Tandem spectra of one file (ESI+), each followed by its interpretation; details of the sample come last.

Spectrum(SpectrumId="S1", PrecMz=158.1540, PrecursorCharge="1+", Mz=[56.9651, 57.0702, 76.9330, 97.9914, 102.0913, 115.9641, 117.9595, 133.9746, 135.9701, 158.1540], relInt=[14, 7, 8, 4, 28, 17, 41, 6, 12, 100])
Best ion formula, uncertain: C9H20NO+. This spectrum alone may not be enough to confirm it. It comes off at 6.1 min.

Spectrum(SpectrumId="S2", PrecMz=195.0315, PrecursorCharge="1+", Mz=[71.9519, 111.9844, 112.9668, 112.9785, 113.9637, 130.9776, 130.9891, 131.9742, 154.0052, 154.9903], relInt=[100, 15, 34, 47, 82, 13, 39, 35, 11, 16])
Likely inorganic or metal-containing ion. Estimated probability 0.80. It comes off at 6.1 min.

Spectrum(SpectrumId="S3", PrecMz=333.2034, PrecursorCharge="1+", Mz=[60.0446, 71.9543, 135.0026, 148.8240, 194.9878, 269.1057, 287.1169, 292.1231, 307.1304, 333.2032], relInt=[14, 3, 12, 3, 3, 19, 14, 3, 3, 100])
Best ion formula, uncertain: C18H30NaO4+. A better scan would help confirm this. It comes off at 6.1 min.

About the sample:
Source given for the study: Mammalia
MS platform: Q Exactive
Extract: 50% methanol
Material: in vitro digested food
Method: LC-MS/MS, Q Exactive, DDA
Title: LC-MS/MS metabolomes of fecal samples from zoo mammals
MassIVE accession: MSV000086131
